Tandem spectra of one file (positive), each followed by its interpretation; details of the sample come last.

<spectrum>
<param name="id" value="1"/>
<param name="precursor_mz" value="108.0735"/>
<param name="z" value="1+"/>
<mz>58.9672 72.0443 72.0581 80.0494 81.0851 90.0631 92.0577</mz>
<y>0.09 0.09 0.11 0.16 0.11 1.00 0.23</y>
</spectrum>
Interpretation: Tentative composition C4H11O3+. What was isolated is the M+1 isotope of that ion. tR 2527 s.

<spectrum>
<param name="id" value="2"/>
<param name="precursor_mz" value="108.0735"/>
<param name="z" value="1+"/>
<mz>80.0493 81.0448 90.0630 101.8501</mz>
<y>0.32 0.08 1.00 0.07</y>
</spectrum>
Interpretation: Tentative composition C4H11O3+. What was isolated is the M+1 isotope of that ion. tR 2520 s.

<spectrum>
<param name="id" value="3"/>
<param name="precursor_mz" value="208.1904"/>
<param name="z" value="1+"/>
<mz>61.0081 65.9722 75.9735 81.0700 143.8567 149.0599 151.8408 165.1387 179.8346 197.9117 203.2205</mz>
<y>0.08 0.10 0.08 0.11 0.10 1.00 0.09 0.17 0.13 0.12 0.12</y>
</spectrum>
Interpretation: Unknown. tR 2520 s.

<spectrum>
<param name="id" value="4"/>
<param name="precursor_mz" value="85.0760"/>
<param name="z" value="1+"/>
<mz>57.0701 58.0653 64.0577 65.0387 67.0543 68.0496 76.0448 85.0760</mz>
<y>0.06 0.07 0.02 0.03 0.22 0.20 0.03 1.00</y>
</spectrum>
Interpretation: Ion C4H9N2+, likely [M+H]+ of C4H8N2; structure open. tR 2523 s.

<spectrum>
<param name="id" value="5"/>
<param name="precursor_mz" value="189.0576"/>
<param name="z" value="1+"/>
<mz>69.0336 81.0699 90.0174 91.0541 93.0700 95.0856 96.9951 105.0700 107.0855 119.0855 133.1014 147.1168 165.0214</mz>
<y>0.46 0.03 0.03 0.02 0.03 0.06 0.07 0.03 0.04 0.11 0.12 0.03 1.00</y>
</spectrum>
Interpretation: Low-mass fragments fit 95.0856 C7H11+, 69.0336 C4H5O+. tR 2525 s.

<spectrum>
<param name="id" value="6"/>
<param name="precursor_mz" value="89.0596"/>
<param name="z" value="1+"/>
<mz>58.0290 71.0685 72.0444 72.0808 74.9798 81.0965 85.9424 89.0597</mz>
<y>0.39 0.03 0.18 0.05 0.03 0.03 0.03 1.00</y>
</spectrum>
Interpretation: Tentative composition C4H9O2+. Another ion of the same compound would help confirm this. tR 2521 s.

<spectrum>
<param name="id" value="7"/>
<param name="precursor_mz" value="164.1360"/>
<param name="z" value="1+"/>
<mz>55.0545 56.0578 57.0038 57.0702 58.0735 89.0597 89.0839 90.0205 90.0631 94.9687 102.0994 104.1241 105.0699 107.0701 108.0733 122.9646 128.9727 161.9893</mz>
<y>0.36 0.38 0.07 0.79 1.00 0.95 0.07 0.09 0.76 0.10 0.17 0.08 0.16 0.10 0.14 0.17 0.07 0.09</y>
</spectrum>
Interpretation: Precursor loses C4H8 to 108.0733. tR 2521 s.

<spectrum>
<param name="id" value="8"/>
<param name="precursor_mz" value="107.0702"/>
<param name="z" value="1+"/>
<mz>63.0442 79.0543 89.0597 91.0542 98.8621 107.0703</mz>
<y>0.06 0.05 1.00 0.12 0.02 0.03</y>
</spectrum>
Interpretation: [M+H]+ of C4H10O3, probably Diethylene glycol, OCCOCCO. Class: Organooxygen compounds. tR 2528 s.
Possible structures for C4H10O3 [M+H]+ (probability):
  Diethylene glycol, OCCOCCO, p=71%
  other, p=29%
Annotated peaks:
  63.0442 = C2H7O2+ (C2H4O lost)
  89.0597 = C4H9O2+ (H2O lost)
  107.0703 = C4H11O3+ (precursor)

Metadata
Sample origin: Mus musculus
Instrument: Thermo Exactive Plus Orbitrap
This injection: material: bone marrow-derived macrophages; treatment: cystine starvation; method: HILIC, positive mode; time: 9 h; genotype: wild type; chromatography: HILIC; XBridge BEH Amide (150 x 2.1mm, 2.5um)
Dataset: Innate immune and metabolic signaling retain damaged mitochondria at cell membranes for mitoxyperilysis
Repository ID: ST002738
